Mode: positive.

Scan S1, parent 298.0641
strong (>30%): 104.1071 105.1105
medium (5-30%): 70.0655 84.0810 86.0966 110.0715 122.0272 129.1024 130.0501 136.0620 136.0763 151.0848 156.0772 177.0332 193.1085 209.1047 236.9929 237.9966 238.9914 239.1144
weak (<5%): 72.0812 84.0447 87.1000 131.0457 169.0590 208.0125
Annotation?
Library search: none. No confident formula. Mass differences fit C3H9N to 238.9914. Fragments with one fitting formula: 156.0772 C6H10N3O2+, 130.0501 C5H8NO3+, 110.0715 C5H8N3+, 86.0966 C5H12N+, 84.0810 C5H10N+, 70.0655 C4H8N+. Retention time: 0.2 min.

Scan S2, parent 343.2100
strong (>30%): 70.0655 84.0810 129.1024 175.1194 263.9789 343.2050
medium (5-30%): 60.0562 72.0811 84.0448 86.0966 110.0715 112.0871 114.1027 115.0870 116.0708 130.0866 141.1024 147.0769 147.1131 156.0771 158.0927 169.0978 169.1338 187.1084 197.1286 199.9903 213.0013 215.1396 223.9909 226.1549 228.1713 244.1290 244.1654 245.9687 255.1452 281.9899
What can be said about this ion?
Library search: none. No confident formula. Fragments with one fitting formula: 169.1338 C9H17N2O+, 169.0978 C8H13N2O2+, 158.0927 C6H12N3O2+, 156.0771 C6H10N3O2+, 147.1131 C6H15N2O2+, 141.1024 C7H13N2O+, 130.0866 C6H12NO2+, 129.1024 C6H13N2O+, 116.0708 C5H10NO2+, 115.0870 C5H11N2O+, 114.1027 C5H12N3+, 112.0871 C5H10N3+, 110.0715 C5H8N3+, 86.0966 C5H12N+, 84.0810 C5H10N+, 84.0448 C4H6NO+, 72.0811 C4H10N+, 70.0655 C4H8N+. Retention time: 0.3 min.

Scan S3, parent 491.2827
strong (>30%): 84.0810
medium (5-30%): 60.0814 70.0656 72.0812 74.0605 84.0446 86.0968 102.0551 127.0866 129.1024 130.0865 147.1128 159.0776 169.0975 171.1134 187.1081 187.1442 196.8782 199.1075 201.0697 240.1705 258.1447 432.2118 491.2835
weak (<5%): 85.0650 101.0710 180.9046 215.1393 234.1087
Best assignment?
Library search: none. Candidate ion formulas, none certain: C20H39N6O8+ (87% of fragment height). Fragments with one fitting formula: 171.1134 C8H15N2O2+, 169.0975 C8H13N2O2+, 147.1128 C6H15N2O2+, 130.0865 C6H12NO2+, 129.1024 C6H13N2O+, 127.0866 C6H11N2O+, 102.0551 C4H8NO2+, 86.0968 C5H12N+, 84.0810 C5H10N+, 84.0446 C4H6NO+, 74.0605 C3H8NO+, 72.0812 C4H10N+, 70.0656 C4H8N+, 60.0814 C3H10N+. Retention time: 0.2 min.

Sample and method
Sample origin: Mus musculus
Acquired on: Q Exactive
Preparation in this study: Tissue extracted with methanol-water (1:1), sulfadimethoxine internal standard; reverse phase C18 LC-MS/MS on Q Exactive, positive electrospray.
Extract: methanol-water (1:1)
Material: colon
Method: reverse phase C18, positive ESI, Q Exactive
Study: ABX 3D Mouse Plates 1-16
Tags: 3DMouse
Repository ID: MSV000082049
